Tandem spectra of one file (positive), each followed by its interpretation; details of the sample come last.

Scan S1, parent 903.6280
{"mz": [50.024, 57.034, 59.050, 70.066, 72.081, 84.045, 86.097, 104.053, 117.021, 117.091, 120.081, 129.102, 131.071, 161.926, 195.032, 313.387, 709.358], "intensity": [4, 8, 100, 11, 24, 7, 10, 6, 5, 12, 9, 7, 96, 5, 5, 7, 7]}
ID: Fragments with one fitting formula: 131.071 C6H11O3+, 129.102 C6H13N2O+, 120.081 C8H10N+, 117.091 C6H13O2+, 86.097 C5H12N+, 84.045 C4H6NO+, 72.081 C4H10N+, 70.066 C4H8N+, 59.050 C3H7O+, 57.034 C3H5O+. It comes off at 399 s.

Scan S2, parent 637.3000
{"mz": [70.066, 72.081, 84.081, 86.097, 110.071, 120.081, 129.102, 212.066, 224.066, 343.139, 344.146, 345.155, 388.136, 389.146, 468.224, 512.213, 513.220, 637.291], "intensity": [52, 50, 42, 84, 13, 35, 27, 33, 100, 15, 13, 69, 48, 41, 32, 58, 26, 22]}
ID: Fragments with one fitting formula: 129.102 C6H13N2O+, 120.081 C8H10N+, 110.071 C5H8N3+, 86.097 C5H12N+, 84.081 C5H10N+, 72.081 C4H10N+, 70.066 C4H8N+. It comes off at 270 s.

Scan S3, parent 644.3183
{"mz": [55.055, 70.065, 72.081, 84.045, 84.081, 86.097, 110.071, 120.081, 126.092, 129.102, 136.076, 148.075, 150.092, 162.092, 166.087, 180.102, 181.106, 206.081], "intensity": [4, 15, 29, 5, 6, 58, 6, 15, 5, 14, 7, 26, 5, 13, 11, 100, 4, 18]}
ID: Formula candidates: C33H46N3O10+ (100% of fragment height). Fragments with one fitting formula: 150.092 C9H12NO+, 136.076 C8H10NO+, 129.102 C6H13N2O+, 120.081 C8H10N+, 110.071 C5H8N3+, 86.097 C5H12N+, 84.081 C5H10N+, 84.045 C4H6NO+, 72.081 C4H10N+, 70.065 C4H8N+. It comes off at 262 s.

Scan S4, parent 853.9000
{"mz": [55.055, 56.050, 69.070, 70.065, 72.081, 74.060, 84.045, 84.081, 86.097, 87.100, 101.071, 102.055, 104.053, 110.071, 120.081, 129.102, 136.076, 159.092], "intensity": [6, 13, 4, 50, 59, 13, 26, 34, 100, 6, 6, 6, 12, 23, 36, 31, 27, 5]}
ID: Fragments with one fitting formula: 159.092 C10H11N2+, 136.076 C8H10NO+, 129.102 C6H13N2O+, 120.081 C8H10N+, 110.071 C5H8N3+, 102.055 C4H8NO2+, 101.071 C4H9N2O+, 86.097 C5H12N+, 84.081 C5H10N+, 84.045 C4H6NO+, 74.060 C3H8NO+, 72.081 C4H10N+, 70.065 C4H8N+, 56.050 C3H6N+, 55.055 C4H7+. It comes off at 302 s.

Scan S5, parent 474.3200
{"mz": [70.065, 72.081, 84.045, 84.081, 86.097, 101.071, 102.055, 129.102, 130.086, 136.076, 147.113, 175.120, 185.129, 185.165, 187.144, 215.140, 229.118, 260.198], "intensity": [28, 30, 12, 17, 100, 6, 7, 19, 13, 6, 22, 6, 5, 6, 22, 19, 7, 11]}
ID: Fragments with one fitting formula: 147.113 C6H15N2O2+, 136.076 C8H10NO+, 130.086 C6H12NO2+, 102.055 C4H8NO2+, 101.071 C4H9N2O+, 86.097 C5H12N+, 84.081 C5H10N+, 84.045 C4H6NO+, 72.081 C4H10N+, 70.065 C4H8N+. It comes off at 54 s.

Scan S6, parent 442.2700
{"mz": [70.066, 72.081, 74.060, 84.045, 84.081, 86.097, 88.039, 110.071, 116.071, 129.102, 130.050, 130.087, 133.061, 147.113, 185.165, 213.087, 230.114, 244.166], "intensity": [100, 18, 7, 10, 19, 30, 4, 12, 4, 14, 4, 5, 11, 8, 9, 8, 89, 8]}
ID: Tentative composition C25H36N3O4+. This spectrum alone may not be enough to confirm it. (p = 0.75). It comes off at 39 s.
Possible structures for C25H35N3O4 [M+H]+ (probability): O=C(CCc1ccccc1O)NCCCCNCCCNC(=O)CCc1ccccc1O (in silico) (10%); other (90%)
Peaks: 70.066 C4H8N+; 72.081 C4H10N+; 74.060 C3H8NO+; 84.045 C4H6NO+; 84.081 C5H10N+; 86.097 C5H12N+; 88.039 C3H6NO2+; 110.071 C5H8N3+; 129.102 C6H13N2O+; 130.050 C5H8NO3+; 130.087 C6H12NO2+; 133.061 C4H9N2O3+; 147.113 C6H15N2O2+; 185.165 C10H21N2O+; 213.087 C9H13N2O4+; 230.114 C9H16N3O4+; 244.166 C11H22N3O3+ (loss of C14H14O)

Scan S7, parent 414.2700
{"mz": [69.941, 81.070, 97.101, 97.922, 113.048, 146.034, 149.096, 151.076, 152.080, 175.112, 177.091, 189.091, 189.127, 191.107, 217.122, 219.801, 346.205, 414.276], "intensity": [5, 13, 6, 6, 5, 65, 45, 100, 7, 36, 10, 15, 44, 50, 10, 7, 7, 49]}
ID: Fragments with one fitting formula: 149.096 C10H13O+, 97.101 C7H13+, 81.070 C6H9+. It comes off at 467 s.

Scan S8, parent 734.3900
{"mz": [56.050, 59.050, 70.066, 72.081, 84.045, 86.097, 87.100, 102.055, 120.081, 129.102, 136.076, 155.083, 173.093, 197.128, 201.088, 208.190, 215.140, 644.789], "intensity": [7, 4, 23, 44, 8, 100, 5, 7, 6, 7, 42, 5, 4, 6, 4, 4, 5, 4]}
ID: Fragments with one fitting formula: 136.076 C8H10NO+, 129.102 C6H13N2O+, 120.081 C8H10N+, 102.055 C4H8NO2+, 86.097 C5H12N+, 84.045 C4H6NO+, 72.081 C4H10N+, 70.066 C4H8N+, 56.050 C3H6N+. It comes off at 349 s.

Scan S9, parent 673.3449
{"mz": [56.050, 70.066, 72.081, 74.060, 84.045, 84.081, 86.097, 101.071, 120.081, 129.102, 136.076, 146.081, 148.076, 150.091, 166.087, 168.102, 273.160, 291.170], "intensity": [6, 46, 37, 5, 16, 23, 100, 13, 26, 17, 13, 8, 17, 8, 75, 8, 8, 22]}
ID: Fragments with one fitting formula: 150.091 C9H12NO+, 146.081 C6H12NO3+, 136.076 C8H10NO+, 129.102 C6H13N2O+, 120.081 C8H10N+, 101.071 C4H9N2O+, 86.097 C5H12N+, 84.081 C5H10N+, 84.045 C4H6NO+, 74.060 C3H8NO+, 72.081 C4H10N+, 70.066 C4H8N+, 56.050 C3H6N+. It comes off at 257 s.

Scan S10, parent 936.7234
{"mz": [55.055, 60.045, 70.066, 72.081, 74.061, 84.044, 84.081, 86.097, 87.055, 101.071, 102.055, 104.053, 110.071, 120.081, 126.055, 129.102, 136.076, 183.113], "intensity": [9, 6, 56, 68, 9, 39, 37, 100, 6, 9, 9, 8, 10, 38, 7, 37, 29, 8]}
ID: Fragments with one fitting formula: 136.076 C8H10NO+, 129.102 C6H13N2O+, 126.055 C6H8NO2+, 120.081 C8H10N+, 110.071 C5H8N3+, 102.055 C4H8NO2+, 101.071 C4H9N2O+, 87.055 C3H7N2O+, 86.097 C5H12N+, 84.081 C5H10N+, 84.044 C4H6NO+, 74.061 C3H8NO+, 72.081 C4H10N+, 70.066 C4H8N+, 60.045 C2H6NO+, 55.055 C4H7+. It comes off at 323 s.

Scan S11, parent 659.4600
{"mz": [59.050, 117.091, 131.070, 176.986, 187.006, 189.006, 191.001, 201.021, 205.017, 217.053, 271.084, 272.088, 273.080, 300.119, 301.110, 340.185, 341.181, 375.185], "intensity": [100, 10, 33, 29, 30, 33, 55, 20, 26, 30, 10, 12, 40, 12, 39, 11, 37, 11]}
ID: Fragments with one fitting formula: 131.070 C6H11O3+, 59.050 C3H7O+. It comes off at 417 s.

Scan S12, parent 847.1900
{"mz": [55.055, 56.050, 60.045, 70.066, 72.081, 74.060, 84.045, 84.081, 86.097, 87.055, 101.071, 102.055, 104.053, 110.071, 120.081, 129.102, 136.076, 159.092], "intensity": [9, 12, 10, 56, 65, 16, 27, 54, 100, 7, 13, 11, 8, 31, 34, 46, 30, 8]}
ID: Fragments with one fitting formula: 159.092 C10H11N2+, 136.076 C8H10NO+, 129.102 C6H13N2O+, 120.081 C8H10N+, 110.071 C5H8N3+, 102.055 C4H8NO2+, 101.071 C4H9N2O+, 87.055 C3H7N2O+, 86.097 C5H12N+, 84.081 C5H10N+, 84.045 C4H6NO+, 74.060 C3H8NO+, 72.081 C4H10N+, 70.066 C4H8N+, 60.045 C2H6NO+, 56.050 C3H6N+, 55.055 C4H7+. It comes off at 280 s.

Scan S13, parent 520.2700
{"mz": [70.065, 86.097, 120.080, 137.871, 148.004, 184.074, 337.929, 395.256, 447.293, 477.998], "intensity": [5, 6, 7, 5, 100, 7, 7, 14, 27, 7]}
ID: Tentative composition C26H43NNaO6S+. Likely class: Steroids and steroid derivatives. (p = 0.83). It comes off at 291 s.
Peaks: 70.065 C4H8N+; 86.097 C5H12N+; 120.080 C8H10N+; 148.004 C2H7NNaO3S+; 184.074 C10H11NNaO+; 395.256 C24H36NaO3+ (loss of C2H7NO3S)

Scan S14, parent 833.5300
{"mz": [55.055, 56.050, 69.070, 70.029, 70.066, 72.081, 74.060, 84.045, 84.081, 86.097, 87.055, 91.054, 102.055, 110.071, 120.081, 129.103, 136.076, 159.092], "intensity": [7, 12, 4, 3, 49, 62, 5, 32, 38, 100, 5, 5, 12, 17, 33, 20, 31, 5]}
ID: Fragments with one fitting formula: 159.092 C10H11N2+, 136.076 C8H10NO+, 129.103 C6H13N2O+, 120.081 C8H10N+, 110.071 C5H8N3+, 102.055 C4H8NO2+, 87.055 C3H7N2O+, 86.097 C5H12N+, 84.081 C5H10N+, 84.045 C4H6NO+, 74.060 C3H8NO+, 72.081 C4H10N+, 70.066 C4H8N+, 56.050 C3H6N+, 55.055 C4H7+. It comes off at 311 s.

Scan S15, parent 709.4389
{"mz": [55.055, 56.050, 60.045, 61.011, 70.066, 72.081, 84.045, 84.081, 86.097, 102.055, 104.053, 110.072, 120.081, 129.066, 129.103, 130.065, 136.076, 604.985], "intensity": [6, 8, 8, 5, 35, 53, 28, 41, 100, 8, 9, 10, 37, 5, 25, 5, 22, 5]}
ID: Fragments with one fitting formula: 136.076 C8H10NO+, 130.065 C9H8N+, 129.103 C6H13N2O+, 129.066 C5H9N2O2+, 120.081 C8H10N+, 110.072 C5H8N3+, 102.055 C4H8NO2+, 86.097 C5H12N+, 84.081 C5H10N+, 84.045 C4H6NO+, 72.081 C4H10N+, 70.066 C4H8N+, 60.045 C2H6NO+, 56.050 C3H6N+, 55.055 C4H7+. It comes off at 301 s.

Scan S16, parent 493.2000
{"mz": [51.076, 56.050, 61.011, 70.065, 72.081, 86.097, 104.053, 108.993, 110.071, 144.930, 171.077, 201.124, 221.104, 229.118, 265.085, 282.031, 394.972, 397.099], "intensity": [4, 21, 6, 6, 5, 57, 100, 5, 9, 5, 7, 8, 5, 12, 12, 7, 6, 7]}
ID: Ion C19H30N6NaO8+, likely [M+Na]+ of C19H30N6O8; structure open. Another ion of the same compound would help confirm this. (p = 0.77). It comes off at 99 s.
Peaks: 56.050 C3H6N+; 70.065 C4H8N+; 72.081 C4H10N+; 86.097 C5H12N+; 110.071 C5H8N3+; 171.077 C7H11N2O3+

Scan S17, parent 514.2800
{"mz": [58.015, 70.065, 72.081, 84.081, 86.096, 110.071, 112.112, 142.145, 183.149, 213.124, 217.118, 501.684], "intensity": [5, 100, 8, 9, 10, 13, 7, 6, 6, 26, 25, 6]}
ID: Fragments with one fitting formula: 112.112 C7H14N+, 110.071 C5H8N3+, 86.096 C5H12N+, 84.081 C5H10N+, 72.081 C4H10N+, 70.065 C4H8N+. It comes off at 62 s.

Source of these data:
Source: Mus musculus
Acquired on: Q Exactive
Study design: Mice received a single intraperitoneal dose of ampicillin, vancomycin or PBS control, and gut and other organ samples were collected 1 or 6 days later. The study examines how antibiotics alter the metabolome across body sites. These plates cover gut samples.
Extract: methanol-water (1:1)
Method: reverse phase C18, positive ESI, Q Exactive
Study: ABX 3D Mouse Plates 1-16
Tags: 3DMouse
